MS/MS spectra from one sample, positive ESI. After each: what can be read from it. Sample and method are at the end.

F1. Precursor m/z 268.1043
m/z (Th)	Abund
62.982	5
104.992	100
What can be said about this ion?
[M+H]+ of C10H13N5O4; probably Adenosine, Nc1ncnc2c1ncn2C1OC(CO)C(O)C1O or a near isomer. RT 724 s. Energy setting: 40.
Ranked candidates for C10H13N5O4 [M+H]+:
Adenosine, Nc1ncnc2c1ncn2C1OC(CO)C(O)C1O 0.36
something else 0.64

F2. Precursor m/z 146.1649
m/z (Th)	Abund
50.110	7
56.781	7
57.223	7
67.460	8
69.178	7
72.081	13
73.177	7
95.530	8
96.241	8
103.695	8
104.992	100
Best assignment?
Ion formula C7H20N3+; adduct and structure open. This scan alone may not settle the call. Much of the strong signal is not assigned to this ion. The spectrum may be mixed. RT 708 s. Energy setting: 40.

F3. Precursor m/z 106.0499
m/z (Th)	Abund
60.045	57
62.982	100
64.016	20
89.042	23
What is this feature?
Ion formula C3H8NO3+; adduct and structure open. Much of the strong signal is not assigned to this ion. The spectrum may be mixed. RT 700 s. Energy setting: 40.

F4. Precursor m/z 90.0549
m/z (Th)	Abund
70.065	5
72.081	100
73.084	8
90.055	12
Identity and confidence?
Ion formula C3H8NO2+; adduct and structure open. Much of the strong signal is not assigned to this ion. RT 716 s. Energy setting: 40.

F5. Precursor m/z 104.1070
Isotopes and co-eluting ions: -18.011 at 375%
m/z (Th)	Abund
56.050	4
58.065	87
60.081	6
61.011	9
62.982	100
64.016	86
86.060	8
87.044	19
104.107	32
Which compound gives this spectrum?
Ion formula C5H14NO+; adduct and structure open. Much of the strong signal is not assigned to this ion. RT 695 s. Energy setting: 40.

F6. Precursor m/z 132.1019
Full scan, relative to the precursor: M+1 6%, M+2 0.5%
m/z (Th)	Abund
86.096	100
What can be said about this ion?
Tentatively Isoleucine, CCC(C)C(N)C(=O)O or a related isomer (C6H13NO2, [M+H]+). Likely class: Carboxylic acids and derivatives. RT 734 s. Energy setting: 40.
Annotated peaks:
86.096 = C5H12N+ (loss of CH2O2)
Ranked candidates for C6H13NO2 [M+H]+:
Isoleucine, CCC(C)C(N)C(=O)O 0.26
Leucine, CC(C)CC(N)C(=O)O 0.09
Norleucine, CCCCC(N)C(=O)O 0.03
something else 0.62

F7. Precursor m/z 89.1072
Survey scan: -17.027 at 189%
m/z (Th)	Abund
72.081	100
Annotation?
C4H13N2+; most likely C4H12N2 as [M+H]+. No structure assigned. Likely class: Organonitrogen compounds. RT 726 s. Energy setting: 40.
Annotated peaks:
72.081 = C4H10N+ (loss of NH3)
Ranked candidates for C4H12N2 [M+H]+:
Putrescine, NCCCCN 0.30
something else 0.70

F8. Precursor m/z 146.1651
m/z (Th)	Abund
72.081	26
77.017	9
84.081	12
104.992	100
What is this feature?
C7H20N3+; most likely C7H19N3 as [M+H]+. No structure assigned. Much of the strong signal is not assigned to this ion. The spectrum may be mixed. RT 721 s. Energy setting: 40.

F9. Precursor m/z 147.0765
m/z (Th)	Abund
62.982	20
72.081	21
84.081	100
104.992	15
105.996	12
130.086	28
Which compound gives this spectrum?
Ion formula C5H11N2O3+; adduct and structure open. This ion alone may not settle the call. The spectrum may be mixed. RT 708 s. Energy setting: 40.

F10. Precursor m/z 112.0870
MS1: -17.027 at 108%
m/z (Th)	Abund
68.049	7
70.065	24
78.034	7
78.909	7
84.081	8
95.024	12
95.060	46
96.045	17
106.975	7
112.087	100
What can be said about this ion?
C5H10N3+; most likely C5H9N3 as [M+H]+. No structure assigned. RT 736 s. Energy setting: 40.
Annotated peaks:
112.087 = C5H10N3+ (precursor)
95.060 = C5H7N2+ (loss of NH3)
70.065 = C4H8N+ (loss of CH2N2)
68.049 = C4H6N+ (loss of CH4N2)
Ranked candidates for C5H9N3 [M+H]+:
2,5-dihydropyrrole-1-carboximidamide, N=C(N)N1CC=CC1 0.14
5-imino-3,4-dihydro-2H-pyridin-6-amine, N=C1CCCN=C1N 0.06
something else 0.80

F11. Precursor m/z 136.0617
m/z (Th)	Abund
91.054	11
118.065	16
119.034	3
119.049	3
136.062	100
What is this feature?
Ion formula C5H6N5+; adduct and structure open. May be an in-source fragment. RT 690 s. Energy setting: 40.

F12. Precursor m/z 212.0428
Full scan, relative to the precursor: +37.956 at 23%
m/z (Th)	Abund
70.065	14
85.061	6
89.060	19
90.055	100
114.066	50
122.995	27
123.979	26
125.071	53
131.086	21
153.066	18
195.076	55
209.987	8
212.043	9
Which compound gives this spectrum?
Likely Phosphocreatine, CN(CC(=O)O)C(=N)NP(=O)(O)O (C4H10N3O5P, [M+H]+). Likely class: Carboxylic acids and derivatives. RT 687 s. Energy setting: 40.
Annotated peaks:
212.043 = C4H11N3O5P+ (precursor)
123.979 = CH3NO4P+ (loss of C3H8N2O)
114.066 = C4H8N3O+ (loss of H3PO4)
90.055 = C3H8NO2+
70.065 = C4H8N+
Ranked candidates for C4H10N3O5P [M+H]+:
Phosphocreatine, CN(CC(=O)O)C(=N)NP(=O)(O)O 0.86
something else 0.14

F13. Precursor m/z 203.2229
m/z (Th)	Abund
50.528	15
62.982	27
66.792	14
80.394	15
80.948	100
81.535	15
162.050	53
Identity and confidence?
Ion formula C10H27N4+; adduct and structure open. This scan alone may not settle the call. Much of the strong signal is not assigned to this ion. The spectrum may be mixed. RT 723 s. Energy setting: 40.

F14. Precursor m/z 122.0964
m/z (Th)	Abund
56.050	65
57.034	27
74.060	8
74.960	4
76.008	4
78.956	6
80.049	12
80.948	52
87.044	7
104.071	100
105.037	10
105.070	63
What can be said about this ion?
Ion formula C8H12N+; adduct and structure open. The spectrum may be mixed. RT 713 s. Energy setting: 40.

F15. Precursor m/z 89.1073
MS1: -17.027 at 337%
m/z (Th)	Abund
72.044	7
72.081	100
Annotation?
Tentatively Putrescine, NCCCCN or a related isomer (C4H12N2, [M+H]+). Likely class: Organonitrogen compounds. RT 700 s. Energy setting: 40.
Annotated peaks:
72.081 = C4H10N+ (loss of NH3)
Ranked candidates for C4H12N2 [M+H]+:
Putrescine, NCCCCN 0.46
something else 0.54

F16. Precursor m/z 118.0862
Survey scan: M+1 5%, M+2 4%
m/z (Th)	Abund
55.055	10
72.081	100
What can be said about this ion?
Ion formula C5H12NO2+; adduct and structure open. Likely class: Carboxylic acids and derivatives. RT 701 s. Energy setting: 40.
Annotated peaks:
72.081 = C4H10N+ (loss of CH2O2)
55.055 = C4H7+ (loss of CH5NO2)

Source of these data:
Species: Mus musculus
Mass spectrometer: Thermo Q Exactive Orbitrap
This injection: extract: 80% methanol; material: T cells; chromatography: HILIC; XBridge Amide (100 x 4.6mm,3.5um)
Repository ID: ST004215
